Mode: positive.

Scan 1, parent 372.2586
67.912=0.06 | 72.081=0.12 |
84.081=0.21 | 86.097=0.24 |
87.044=0.09 C4H7O2+ | 89.060=1.00 C4H9O2+ |
90.977=0.07 | 97.909=0.07 |
114.948=0.06 | 119.155=0.07 |
129.102=0.82 | 133.086=0.63 C6H13O3+ |
164.854=0.06 | 177.112=0.11 C8H17O4+ |
239.148=0.10 C10H23O6+ | 242.186=0.12 |
260.197=0.10 | 283.174=0.08 |
303.171=0.08 | 307.067=0.06 |
327.201=0.55 | 361.815=0.08
-> Ion formula C16H38NO8+; adduct and structure open. Class: Organooxygen compounds. This scan alone may not settle the call. tR 2.2 min.

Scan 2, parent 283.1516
57.042=0.02 | 70.898=0.01 |
73.065=0.01 C4H9O+ | 75.970=0.01 |
76.923=0.01 | 77.108=0.01 |
79.933=0.01 | 80.948=0.02 |
89.060=0.03 C4H9O2+ | 95.928=0.01 |
99.044=0.03 C5H7O2+ | 127.075=0.02 C7H11O2+ |
128.001=0.01 | 159.117=0.01 C12H15+ |
161.095=0.02 C11H13O+ | 227.140=0.02 |
234.118=0.02 | 247.132=0.02 |
265.141=0.22 C13H22NaO4+ | 266.145=0.04 |
276.769=0.02 | 283.151=1.00 precursor
-> C13H24NaO5+; most likely C13H24O5 as [M+Na]+. No structure assigned. This scan alone may not settle the call. tR 2.5 min.

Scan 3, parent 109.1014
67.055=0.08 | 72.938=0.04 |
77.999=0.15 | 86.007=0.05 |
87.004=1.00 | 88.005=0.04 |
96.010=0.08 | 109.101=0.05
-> Ion formula C8H13+; adduct and structure open. This scan alone may not settle the call. Some main peaks are unassigned, so the spectrum may be mixed. tR 2.5 min.

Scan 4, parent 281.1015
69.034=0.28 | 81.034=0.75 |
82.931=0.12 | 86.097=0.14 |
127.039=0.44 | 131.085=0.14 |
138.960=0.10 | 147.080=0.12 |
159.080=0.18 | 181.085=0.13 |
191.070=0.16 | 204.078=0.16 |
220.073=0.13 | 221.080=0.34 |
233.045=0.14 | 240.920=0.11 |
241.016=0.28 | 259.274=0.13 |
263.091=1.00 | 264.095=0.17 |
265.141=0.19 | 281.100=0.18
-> Losses from the precursor: H2O to 263.091, C2H4O2 to 221.080. Low-mass fragments fit 131.085 C10H11+, 127.039 C6H7O3+, 81.034 C5H5O+, 69.034 C4H5O+. tR 2.2 min.

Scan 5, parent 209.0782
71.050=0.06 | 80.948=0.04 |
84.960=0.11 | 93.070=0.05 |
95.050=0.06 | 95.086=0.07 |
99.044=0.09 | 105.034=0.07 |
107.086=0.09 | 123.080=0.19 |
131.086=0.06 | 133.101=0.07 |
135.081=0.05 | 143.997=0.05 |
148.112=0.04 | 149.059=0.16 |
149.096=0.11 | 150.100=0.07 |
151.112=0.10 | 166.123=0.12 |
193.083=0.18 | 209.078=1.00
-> Tentative composition C9H14NaO4+. This scan alone may not settle the call. tR 2.4 min.

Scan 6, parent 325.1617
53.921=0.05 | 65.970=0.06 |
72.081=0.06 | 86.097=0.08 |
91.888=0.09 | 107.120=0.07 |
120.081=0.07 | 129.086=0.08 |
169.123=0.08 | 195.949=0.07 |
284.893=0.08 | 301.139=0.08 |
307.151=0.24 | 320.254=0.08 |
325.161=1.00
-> Low-mass fragments fit 120.081 C8H10N+, 86.097 C5H12N+, 72.081 C4H10N+. tR 2.4 min.

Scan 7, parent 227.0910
55.019=0.05 C3H3O+ | 73.029=0.43 C3H5O2+ |
90.977=0.06 | 95.050=0.04 C6H7O+ |
123.044=0.11 C7H7O2+ | 140.047=0.53 C7H8O3+• |
141.050=0.06 | 155.070=0.97 C8H11O3+ |
156.073=0.09 | 163.940=0.06 |
167.070=0.06 C9H11O3+ | 171.065=0.03 |
181.049=1.00 C9H9O4+ | 181.086=0.03 |
182.053=0.11 | 209.080=0.29 C11H13O4+ |
210.084=0.05 | 227.091=0.18 precursor
-> [M+H]+ of C11H14O5, probably COc1cc(C(=O)CCO)cc(OC)c1O. Class: Organooxygen compounds. tR 2.4 min.
Chance of each structure for C11H14O5 [M+H]+: COc1cc(C(=O)CCO)cc(OC)c1O: 0.72 | something else: 0.28

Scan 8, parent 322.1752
53.946=0.05 | 54.951=0.04 |
71.050=0.05 C4H7O+ | 72.081=0.28 C4H10N+ |
82.035=0.05 | 84.045=0.08 C4H6NO+ |
120.081=0.50 C8H10N+ | 129.102=1.00 C6H13N2O+ |
137.046=0.12 | 157.097=0.16 C7H13N2O2+ |
166.086=0.30 C9H12NO2+ | 182.074=0.06 |
195.990=0.05 | 211.894=0.05
-> [M+H]+ of C16H23N3O4; a weak lead is Val-Gly-Phe, CC(C)C(N)C(=O)NCC(=O)NC(Cc1ccccc1)C(=O)O or something close to it. Class: Polypeptides. tR 2.5 min.
Chance of each structure for C16H23N3O4 [M+H]+: Val-Gly-Phe, CC(C)C(N)C(=O)NCC(=O)NC(Cc1ccccc1)C(=O)O: 0.66 | something else: 0.34

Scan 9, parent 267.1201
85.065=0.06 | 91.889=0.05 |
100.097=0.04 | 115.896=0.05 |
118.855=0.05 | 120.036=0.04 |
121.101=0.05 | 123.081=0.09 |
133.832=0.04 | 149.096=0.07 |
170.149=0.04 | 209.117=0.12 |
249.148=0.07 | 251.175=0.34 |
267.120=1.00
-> Tentative composition C12H20NaO5+. This scan alone may not settle the call. tR 2.3 min.

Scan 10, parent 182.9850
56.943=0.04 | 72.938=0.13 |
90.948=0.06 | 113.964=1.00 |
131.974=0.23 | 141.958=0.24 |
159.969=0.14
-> Reads as inorganic or metal-containing ion. tR 2.2 min.

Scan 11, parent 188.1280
55.055=0.07 C4H7+ | 67.055=0.06 C5H7+ |
72.081=0.06 C4H10N+ | 79.055=0.12 C6H7+ |
81.070=0.06 C6H9+ | 83.086=0.16 C6H11+ |
86.060=0.15 C4H8NO+ | 91.888=0.07 |
93.070=0.13 C7H9+ | 97.102=0.28 C7H13+ |
107.086=0.53 C8H11+ | 111.081=0.14 C7H11O+ |
121.966=0.07 | 124.112=0.19 C8H14N+ |
125.096=0.61 C8H13O+ | 126.100=0.05 |
135.080=0.34 C9H11O+ | 142.123=0.21 C8H16NO+ |
152.107=0.21 C9H14NO+ | 153.091=0.32 C9H13O2+ |
170.117=1.00 C9H16NO2+ | 171.121=0.11
-> Tentatively 9-amino-9-oxononanoic acid, NC(=O)CCCCCCCC(=O)O (C9H17NO3, [M+H]+). Class: Fatty Acyls. tR 2.3 min.
Chance of each structure for C9H17NO3 [M+H]+: 9-amino-9-oxononanoic acid, NC(=O)CCCCCCCC(=O)O: 0.51 | 8-amino-7-oxononanoic acid, CC(N)C(=O)CCCCCC(=O)O: 0.07 | 8-amino-2-methyl-8-oxooctanoic acid, CC(CCCCCC(N)=O)C(=O)O: 0.05 | something else: 0.37

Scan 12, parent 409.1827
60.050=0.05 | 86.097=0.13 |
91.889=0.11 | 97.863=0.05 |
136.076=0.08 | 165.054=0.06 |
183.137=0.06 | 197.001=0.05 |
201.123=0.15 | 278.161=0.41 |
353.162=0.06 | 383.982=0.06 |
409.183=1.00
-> Low-mass fragments fit 136.076 C8H10NO+, 86.097 C5H12N+. tR 2.3 min.

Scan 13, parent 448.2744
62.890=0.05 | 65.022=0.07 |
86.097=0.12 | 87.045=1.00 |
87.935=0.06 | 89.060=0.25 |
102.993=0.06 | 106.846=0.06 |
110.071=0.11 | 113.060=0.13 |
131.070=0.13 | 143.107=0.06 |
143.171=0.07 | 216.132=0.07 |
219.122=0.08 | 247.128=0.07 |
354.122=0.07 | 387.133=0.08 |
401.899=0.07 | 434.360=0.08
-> Low-mass fragments fit 143.107 C8H15O2+, 131.070 C6H11O3+, 113.060 C6H9O2+, 110.071 C5H8N3+, 89.060 C4H9O2+, 87.045 C4H7O2+, 86.097 C5H12N+. tR 2.4 min.

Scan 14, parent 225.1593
84.960=0.08 | 90.977=0.38 |
93.070=0.10 C7H9+ | 95.050=0.11 C6H7O+ |
95.086=0.07 C7H11+ | 97.102=0.06 C7H13+ |
99.044=0.11 C5H7O2+ | 107.086=0.13 C8H11+ |
109.065=0.06 C7H9O+ | 111.081=0.09 C7H11O+ |
119.085=0.06 C9H11+ | 121.101=0.15 C9H13+ |
123.081=0.22 C8H11O+ | 125.096=0.07 C8H13O+ |
149.096=0.15 C10H13O+ | 155.070=0.17 |
161.133=0.09 | 167.107=0.06 C10H15O2+ |
181.049=0.16 | 207.138=0.15 |
207.149=0.62 C12H19N2O+ | 225.159=1.00 precursor
-> C12H21N2O2+; most likely C12H20N2O2 as [M+H]+. No structure assigned. tR 2.4 min.

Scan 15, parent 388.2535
87.044=0.04 C4H7O2+ | 89.060=1.00 C4H9O2+ |
90.064=0.05 | 133.086=0.62 C6H13O3+ |
134.089=0.04 | 177.112=0.12 C8H17O4+ |
371.227=0.16 | 372.230=0.03
-> [M+NH4]+ of C16H34O9, probably Octaethylene glycol, OCCOCCOCCOCCOCCOCCOCCOCCO. Class: Organooxygen compounds. tR 2.4 min.
Chance of each structure for C16H34O9 [M+NH4]+: Octaethylene glycol, OCCOCCOCCOCCOCCOCCOCCOCCO: 0.90 | something else: 0.10

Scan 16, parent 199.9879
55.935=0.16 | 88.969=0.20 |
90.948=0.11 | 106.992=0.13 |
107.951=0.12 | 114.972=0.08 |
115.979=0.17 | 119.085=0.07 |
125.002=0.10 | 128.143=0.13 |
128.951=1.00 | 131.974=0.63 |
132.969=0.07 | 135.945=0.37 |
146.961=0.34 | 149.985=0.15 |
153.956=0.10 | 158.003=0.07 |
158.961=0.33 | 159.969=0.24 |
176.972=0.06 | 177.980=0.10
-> Reads as inorganic or metal-containing ion. tR 2.4 min.

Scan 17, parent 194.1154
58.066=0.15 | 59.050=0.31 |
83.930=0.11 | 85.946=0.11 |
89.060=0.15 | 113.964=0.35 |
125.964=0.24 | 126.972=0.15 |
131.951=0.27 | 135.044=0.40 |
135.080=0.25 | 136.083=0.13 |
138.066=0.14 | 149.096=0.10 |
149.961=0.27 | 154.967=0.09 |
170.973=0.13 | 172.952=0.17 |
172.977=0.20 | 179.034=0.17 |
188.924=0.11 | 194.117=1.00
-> Reads as inorganic or metal-containing ion. This scan alone may not settle the call. tR 2.2 min.

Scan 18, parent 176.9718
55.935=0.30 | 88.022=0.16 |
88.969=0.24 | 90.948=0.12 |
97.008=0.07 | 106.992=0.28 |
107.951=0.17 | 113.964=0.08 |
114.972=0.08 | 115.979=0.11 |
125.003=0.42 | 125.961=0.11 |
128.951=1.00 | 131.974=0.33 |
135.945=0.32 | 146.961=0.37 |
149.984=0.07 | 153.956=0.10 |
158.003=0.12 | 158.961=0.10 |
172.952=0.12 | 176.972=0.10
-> Reads as inorganic or metal-containing ion. tR 2.3 min.

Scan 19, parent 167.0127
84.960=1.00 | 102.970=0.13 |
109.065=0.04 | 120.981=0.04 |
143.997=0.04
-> Reads as inorganic or metal-containing ion. tR 2.4 min.

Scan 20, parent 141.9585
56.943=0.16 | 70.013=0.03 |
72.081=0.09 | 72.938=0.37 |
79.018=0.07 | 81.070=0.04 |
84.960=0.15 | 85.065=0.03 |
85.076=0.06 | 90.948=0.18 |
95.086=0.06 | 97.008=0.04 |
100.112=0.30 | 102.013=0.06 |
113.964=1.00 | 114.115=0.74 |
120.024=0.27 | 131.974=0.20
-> Reads as inorganic or metal-containing ion. tR 2.4 min.

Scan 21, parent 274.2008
74.097=0.16 | 87.045=0.06 C4H7O2+ |
95.049=0.57 C6H7O+ | 95.086=0.06 C7H11+ |
99.044=0.31 C5H7O2+ | 104.071=0.15 |
107.086=0.07 C8H11+ | 109.065=0.16 C7H9O+ |
133.101=0.06 C10H13+ | 135.080=0.11 C9H11O+ |
151.111=0.13 | 153.091=1.00 |
169.122=0.16 C10H17O2+ | 193.122=0.12 C12H17O2+ |
210.149=0.08 C12H20NO2+ | 211.133=0.65 C12H19O3+ |
212.136=0.12 | 228.159=0.07 C12H22NO3+ |
229.928=0.06 | 239.127=0.06 |
251.802=0.06 | 274.201=0.13 precursor
-> Tentative composition C14H28NO4+. tR 2.3 min.

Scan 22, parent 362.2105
70.066=0.04 | 72.081=0.35 C4H10N+ |
84.081=0.04 | 86.097=1.00 C5H12N+ |
87.100=0.07 | 90.977=0.04 |
97.065=0.03 | 102.092=0.03 |
116.071=0.05 C5H10NO2+ | 120.081=0.06 C8H10N+ |
126.055=0.04 C6H8NO2+ | 146.117=0.06 C7H16NO2+ |
150.058=0.09 C5H12NO2S+ | 152.056=0.06 |
185.165=0.57 C10H21N2O+ | 186.168=0.08 |
189.087=0.08 C7H13N2O4+ | 213.160=0.17 C11H21N2O2+ |
217.082=0.04 | 249.126=0.07 |
343.956=0.04 | 354.675=0.03
-> C16H32N3O4S+; most likely C16H31N3O4S as [M+H]+. No structure assigned. Class: Polypeptides. tR 2.4 min.
Chance of each structure for C16H31N3O4S [M+H]+: Ile-Val-Met, CCC(C)C(N)C(=O)NC(C(=O)NC(CCSC)C(=O)O)C(C)C: 0.19 | Leu-Val-Met, CSCCC(NC(=O)C(NC(=O)C(N)CC(C)C)C(C)C)C(=O)O: 0.05 | Val-Ile-Met, CCC(C)C(NC(=O)C(N)C(C)C)C(=O)NC(CCSC)C(=O)O: 0.04 | something else: 0.72

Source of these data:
Sample origin: Homo sapiens
MS platform: Q Exactive
Study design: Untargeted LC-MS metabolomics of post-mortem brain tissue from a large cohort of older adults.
Sample: material: brain tissue
Data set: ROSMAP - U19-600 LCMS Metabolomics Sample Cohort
